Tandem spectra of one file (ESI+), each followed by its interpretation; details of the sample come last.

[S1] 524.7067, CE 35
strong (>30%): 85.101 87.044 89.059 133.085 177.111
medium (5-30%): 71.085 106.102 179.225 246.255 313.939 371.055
Unassigned. The spectrum may be mixed. Eluted at 6.1 min.

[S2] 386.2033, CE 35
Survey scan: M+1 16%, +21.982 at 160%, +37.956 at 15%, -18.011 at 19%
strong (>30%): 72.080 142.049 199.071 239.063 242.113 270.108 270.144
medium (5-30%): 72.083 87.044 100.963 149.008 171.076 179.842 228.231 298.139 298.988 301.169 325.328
No confident match or formula. Eluted at 6.0 min.

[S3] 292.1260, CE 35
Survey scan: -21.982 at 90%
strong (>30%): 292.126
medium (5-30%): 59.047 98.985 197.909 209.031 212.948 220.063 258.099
The ion is C12H19N3NaO4+. Another ion of the same compound would help confirm this. Eluted at 6.0 min.

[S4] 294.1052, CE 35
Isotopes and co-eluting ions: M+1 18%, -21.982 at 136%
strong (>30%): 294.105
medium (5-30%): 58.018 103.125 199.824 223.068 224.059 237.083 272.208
Ion formula probably C11H17N3NaO5+. A better scan would help confirm this. Eluted at 6.0 min.

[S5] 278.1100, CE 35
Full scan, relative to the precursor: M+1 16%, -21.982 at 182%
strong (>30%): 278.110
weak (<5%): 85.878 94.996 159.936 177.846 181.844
The ion is C11H17N3NaO4+. Another ion of the same compound would help confirm this. Eluted at 6.1 min.

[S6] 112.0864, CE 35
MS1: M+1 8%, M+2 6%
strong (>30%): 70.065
C5H10N3+; most likely C5H9N3 as [M+H]+. No structure assigned. Eluted at 6.1 min.
Peaks:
70.065 = C4H8N+ (CH2N2 lost)
Possible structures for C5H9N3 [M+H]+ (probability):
30% 2,5-dihydropyrrole-1-carboximidamide, N=C(N)N1CC=CC1
17% pyrrolidin-2-ylcyanamide, N#CNC1CCCN1
53% other

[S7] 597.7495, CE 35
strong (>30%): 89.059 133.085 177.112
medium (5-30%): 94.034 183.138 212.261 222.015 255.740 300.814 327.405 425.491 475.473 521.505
Unassigned. The spectrum may be mixed. Eluted at 6.1 min.

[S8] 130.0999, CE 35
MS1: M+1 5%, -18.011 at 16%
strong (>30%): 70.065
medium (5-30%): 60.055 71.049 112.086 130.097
C5H12N3O+; most likely C5H11N3O as [M+H]+. No structure assigned. Eluted at 6.1 min.
Peaks:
70.065 = C4H8N+ (CH4N2O lost)
71.049 = C4H7O+ (CH5N3 lost)
112.086 = C5H10N3+ (H2O lost)
130.097 = C5H12N3O+ precursor

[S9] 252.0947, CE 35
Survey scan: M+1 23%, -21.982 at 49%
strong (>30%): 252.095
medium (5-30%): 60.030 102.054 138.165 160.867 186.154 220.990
The ion is C9H15N3NaO4+. Another ion of the same compound would help confirm this. Eluted at 6.1 min.

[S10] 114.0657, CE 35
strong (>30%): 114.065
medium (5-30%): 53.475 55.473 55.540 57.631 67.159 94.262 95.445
The ion is C4H8N3O+. A better scan would help confirm this. Eluted at 6.0 min.

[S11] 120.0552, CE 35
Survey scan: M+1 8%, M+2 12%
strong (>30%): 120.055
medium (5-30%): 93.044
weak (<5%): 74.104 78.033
C6H6N3+; most likely C6H5N3 as [M+H]+. No structure assigned. Eluted at 5.9 min.
Peaks:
78.033 = C5H4N+ (CH2N2 lost)
93.044 = C5H5N2+ (HCN lost)
120.055 = C6H6N3+ precursor
Possible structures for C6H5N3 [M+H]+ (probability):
35% 1H-imidazo[4,5-b]pyridine, c1cnc2nc[nH]c2c1
5% 3aH-imidazo[4,5-b]pyridine, C1=CC2=NC=NC2N=C1
5% imidazo[1,2-a]pyrazine, c1cn2ccnc2cn1
55% other

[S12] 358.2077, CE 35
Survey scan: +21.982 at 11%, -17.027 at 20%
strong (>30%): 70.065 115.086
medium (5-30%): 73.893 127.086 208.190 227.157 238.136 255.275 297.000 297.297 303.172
Ion formula probably C15H28N5O5+. Eluted at 5.9 min.
Peaks:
70.065 = C4H8N+
115.086 = C5H11N2O+
127.086 = C6H11N2O+

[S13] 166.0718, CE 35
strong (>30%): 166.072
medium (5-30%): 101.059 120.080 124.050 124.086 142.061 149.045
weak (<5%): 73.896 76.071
C6H8N5O+; most likely C6H7N5O as [M+H]+. No structure assigned. Eluted at 5.9 min.

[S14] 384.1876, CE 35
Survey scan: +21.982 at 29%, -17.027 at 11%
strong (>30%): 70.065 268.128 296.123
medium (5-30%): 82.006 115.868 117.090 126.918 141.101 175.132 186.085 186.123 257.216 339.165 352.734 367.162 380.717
C16H26N5O6+; most likely C16H25N5O6 as [M+H]+. No structure assigned. A better scan would help confirm this. Eluted at 6.1 min.
Peaks:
70.065 = C4H8N+
117.090 = C6H13O2+
141.101 = C7H13N2O+
175.132 = C9H19O3+
186.123 = C8H16N3O2+
268.128 = C12H18N3O4+
296.123 = C13H18N3O5+ (C3H8N2O lost)
339.165 = C15H23N4O5+ (CH3NO lost)
Possible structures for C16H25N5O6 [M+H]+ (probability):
14% CC(NC(=O)C1CCCN1C(=O)CNC(=O)C1CC(O)CN1C=O)C(N)=O (in silico)
86% other

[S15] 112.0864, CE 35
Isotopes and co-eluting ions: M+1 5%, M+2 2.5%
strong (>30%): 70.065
C5H10N3+; most likely C5H9N3 as [M+H]+. No structure assigned. Eluted at 6.1 min.
Peaks:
70.065 = C4H8N+ (CH2N2 lost)
Possible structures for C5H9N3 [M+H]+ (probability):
30% 2,5-dihydropyrrole-1-carboximidamide, N=C(N)N1CC=CC1
17% pyrrolidin-2-ylcyanamide, N#CNC1CCCN1
53% other

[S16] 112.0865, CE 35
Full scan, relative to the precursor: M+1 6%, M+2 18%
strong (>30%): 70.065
The ion is C5H10N3+. Eluted at 6.0 min.
Peaks:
70.065 = C4H8N+ (CH2N2 lost)

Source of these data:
Organism or sample type: Homo sapiens
Mass spectrometer: Obitrap ID-X Tribrid
This injection: time: 2-10 days (fresh, pre-placement); clinical group: deceased body donor; decomposition stage: Fresh; material: tibial bone; method: HILIC, positive ESI, metabolomics
Data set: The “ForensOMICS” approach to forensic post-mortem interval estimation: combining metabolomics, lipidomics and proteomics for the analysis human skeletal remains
